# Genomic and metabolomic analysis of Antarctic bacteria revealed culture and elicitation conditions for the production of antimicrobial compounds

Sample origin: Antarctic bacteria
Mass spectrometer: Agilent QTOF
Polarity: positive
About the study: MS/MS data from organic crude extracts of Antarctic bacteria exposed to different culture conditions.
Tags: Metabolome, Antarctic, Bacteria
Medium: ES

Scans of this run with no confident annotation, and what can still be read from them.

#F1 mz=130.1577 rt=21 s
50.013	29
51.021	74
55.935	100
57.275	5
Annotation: Ion formula probably C8H20N+. A better scan would help confirm this. Some main peaks are unassigned, so the spectrum may be mixed.

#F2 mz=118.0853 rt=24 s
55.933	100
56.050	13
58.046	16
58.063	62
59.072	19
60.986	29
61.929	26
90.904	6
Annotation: Ion formula C5H12NO2+; adduct and structure open. A better scan would help confirm this. Some main peaks are unassigned, so the spectrum may be mixed.

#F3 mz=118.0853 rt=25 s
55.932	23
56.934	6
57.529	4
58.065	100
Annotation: Ion formula C5H12NO2+; adduct and structure open. Estimated probability 0.97.
Assigned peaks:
58.065 C3H8N+ (loss of C2H4O2)

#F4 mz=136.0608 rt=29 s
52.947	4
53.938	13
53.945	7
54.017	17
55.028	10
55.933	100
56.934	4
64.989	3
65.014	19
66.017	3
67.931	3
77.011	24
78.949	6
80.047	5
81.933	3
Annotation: Ion formula probably C5H6N5+. Some main peaks are unassigned, so the spectrum may be mixed.

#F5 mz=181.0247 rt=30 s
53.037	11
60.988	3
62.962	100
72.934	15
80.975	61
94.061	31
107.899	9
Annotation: Reads as inorganic or metal-containing ion. Estimated probability 0.80.

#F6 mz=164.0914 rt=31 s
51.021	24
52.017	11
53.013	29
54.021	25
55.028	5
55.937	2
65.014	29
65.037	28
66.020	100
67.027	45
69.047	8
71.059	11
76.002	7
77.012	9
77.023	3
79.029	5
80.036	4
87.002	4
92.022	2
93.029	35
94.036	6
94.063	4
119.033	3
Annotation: Likely 6-dimethylaminopurine, CN(C)c1ncnc2nc[nH]c12 (C7H9N5, [M+H]+). Estimated probability 0.85.
Assigned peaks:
79.029 C4H3N2+ (loss of C3H7N3)
77.012 C4HN2+ (loss of C3H9N3)
71.059 C3H7N2+ (loss of C4H3N3)
67.027 C3H3N2+ (loss of C4H7N3)
65.014 C3HN2+ (loss of C4H9N3)
55.028 C2H3N2+
53.013 C2HN2+
52.017 C3H2N+
Ranked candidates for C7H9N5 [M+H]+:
6-dimethylaminopurine, CN(C)c1ncnc2nc[nH]c12, p=0.85
other, p=0.15

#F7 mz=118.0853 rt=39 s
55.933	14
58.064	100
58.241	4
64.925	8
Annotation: Ion formula C5H12NO2+; adduct and structure open. Estimated probability 0.98.
Assigned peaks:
58.064 C3H8N+ (loss of C2H4O2)

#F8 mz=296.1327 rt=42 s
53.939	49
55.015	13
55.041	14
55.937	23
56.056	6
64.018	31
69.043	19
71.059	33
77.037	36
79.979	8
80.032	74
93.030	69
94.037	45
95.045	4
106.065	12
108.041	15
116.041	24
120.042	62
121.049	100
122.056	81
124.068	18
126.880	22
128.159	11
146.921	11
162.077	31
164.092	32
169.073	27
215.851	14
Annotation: Tentatively N6,N6-Dimethyladenosine, CN(C)c1ncnc2c1ncn2C1OC(CO)C(O)C1O (C12H17N5O4, [M+H]+). Class: Purine nucleosides. Estimated probability 0.58.
Assigned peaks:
121.049 C4H9O4+
106.065 C7H8N+
71.059 C3H7N2+
69.043 C3H5N2+
64.018 C4H2N+
Ranked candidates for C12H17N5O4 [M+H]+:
N6,N6-Dimethyladenosine, CN(C)c1ncnc2c1ncn2C1OC(CO)C(O)C1O, p=0.58
other, p=0.42

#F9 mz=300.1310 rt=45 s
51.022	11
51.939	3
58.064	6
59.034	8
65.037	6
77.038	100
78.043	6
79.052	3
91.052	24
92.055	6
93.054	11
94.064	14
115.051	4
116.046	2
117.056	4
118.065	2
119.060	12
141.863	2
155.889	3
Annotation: C16H18N3O3+; most likely C16H17N3O3 as [M+H]+. No structure assigned. Estimated probability 0.77.
Assigned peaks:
119.060 C7H7N2+
115.051 C4H7N2O2+
94.064 C6H8N+
93.054 C3H9O3+
91.052 C7H7+
77.038 C6H5+
65.037 C5H5+
58.064 C3H8N+
51.022 C4H3+

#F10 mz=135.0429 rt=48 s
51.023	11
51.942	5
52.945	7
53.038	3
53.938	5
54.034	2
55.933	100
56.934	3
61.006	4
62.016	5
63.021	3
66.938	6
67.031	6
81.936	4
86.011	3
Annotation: Ion formula probably C8H7O2+. This ion alone may not settle the call. Some main peaks are unassigned, so the spectrum may be mixed.

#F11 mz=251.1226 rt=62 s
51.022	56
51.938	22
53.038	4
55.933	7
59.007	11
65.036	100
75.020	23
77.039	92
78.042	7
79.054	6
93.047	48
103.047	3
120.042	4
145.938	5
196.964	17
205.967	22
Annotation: Low-mass fragments fit 79.054 C6H7+, 77.039 C6H5+. No formula scored well. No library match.

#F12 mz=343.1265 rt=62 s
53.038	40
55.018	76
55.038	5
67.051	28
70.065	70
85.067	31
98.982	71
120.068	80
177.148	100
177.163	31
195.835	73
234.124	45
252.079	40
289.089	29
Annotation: Ion formula probably C16H20N2NaO5+. This ion alone may not settle the call. Estimated probability 0.61.
Assigned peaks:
234.124 C15H17NNa+
70.065 C4H8N+
55.018 C3H3O+
53.038 C4H5+

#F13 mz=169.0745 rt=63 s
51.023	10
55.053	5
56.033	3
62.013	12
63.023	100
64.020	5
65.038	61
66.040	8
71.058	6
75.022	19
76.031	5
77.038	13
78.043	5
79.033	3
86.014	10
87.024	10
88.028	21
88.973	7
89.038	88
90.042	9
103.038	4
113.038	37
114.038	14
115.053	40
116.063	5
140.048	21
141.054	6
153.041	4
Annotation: Tentatively Norharman, c1ccc2c(c1)[nH]c1cnccc12 (C11H8N2, [M+H]+). Estimated probability 0.52.
Assigned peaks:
140.048 C10H6N+ (loss of CH3N)
115.053 C9H7+ (loss of C2H2N2)
113.038 C9H5+ (loss of C2H4N2)
89.038 C7H5+ (loss of C4H4N2)
77.038 C6H5+ (loss of C5H4N2)
65.038 C5H5+
63.023 C5H3+
51.023 C4H3+
Ranked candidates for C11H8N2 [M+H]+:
Norharman, c1ccc2c(c1)[nH]c1cnccc12, p=0.52
C1=Cc2c[nH]c3cccc(c23)C=N1, p=0.04
other, p=0.44

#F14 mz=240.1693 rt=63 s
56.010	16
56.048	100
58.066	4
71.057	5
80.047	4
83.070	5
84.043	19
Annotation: Ion formula probably C12H22N3O2+. A better scan would help confirm this. Estimated probability 0.68.
Assigned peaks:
84.043 C4H6NO+
58.066 C3H8N+
56.048 C3H6N+

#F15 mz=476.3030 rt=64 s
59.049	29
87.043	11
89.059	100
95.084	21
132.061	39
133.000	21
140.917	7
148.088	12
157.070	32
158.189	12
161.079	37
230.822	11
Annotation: Ion formula probably C20H46NO11+. Estimated probability 0.51.
Assigned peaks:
161.079 C7H13O4+
158.189 C10H24N+
95.084 C7H11+
89.059 C4H9O2+
87.043 C4H7O2+
59.049 C3H7O+

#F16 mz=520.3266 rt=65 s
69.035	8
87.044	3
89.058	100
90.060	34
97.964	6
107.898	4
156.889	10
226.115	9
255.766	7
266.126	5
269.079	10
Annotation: Ion formula probably C22H50NO12+. Some main peaks are unassigned, so the spectrum may be mixed.

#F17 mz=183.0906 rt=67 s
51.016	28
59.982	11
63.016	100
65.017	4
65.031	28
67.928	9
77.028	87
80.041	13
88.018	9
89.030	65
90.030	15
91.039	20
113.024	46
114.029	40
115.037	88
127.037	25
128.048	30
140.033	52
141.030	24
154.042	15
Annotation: Ion formula probably C12H11N2+. A better scan would help confirm this. Some main peaks are unassigned, so the spectrum may be mixed.

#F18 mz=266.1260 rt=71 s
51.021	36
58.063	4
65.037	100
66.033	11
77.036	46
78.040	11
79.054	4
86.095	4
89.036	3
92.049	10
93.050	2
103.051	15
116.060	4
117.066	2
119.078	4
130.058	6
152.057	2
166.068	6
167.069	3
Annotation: C16H16N3O+; most likely C16H15N3O as [M+H]+. No structure assigned. Estimated probability 0.72.
Assigned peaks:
92.049 C6H6N+
66.033 C4H4N+
65.037 C5H5+
51.021 C4H3+

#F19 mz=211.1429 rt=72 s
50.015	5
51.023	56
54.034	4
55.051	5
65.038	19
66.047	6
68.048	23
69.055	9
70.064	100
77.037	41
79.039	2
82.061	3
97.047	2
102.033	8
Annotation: [M+H]+ of C11H18N2O2; a weak lead is Cyclo(proline-leucine), CC(C)CC1NC(=O)C2CCCN2C1=O or something close to it. Estimated probability 0.50.
Assigned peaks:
102.033 C7H4N+
77.037 C6H5+
70.064 C4H8N+
68.048 C4H6N+
65.038 C5H5+
54.034 C3H4N+
51.023 C4H3+
Ranked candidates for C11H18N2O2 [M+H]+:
Cyclo(proline-leucine), CC(C)CC1NC(=O)C2CCCN2C1=O, p=0.50
other, p=0.50
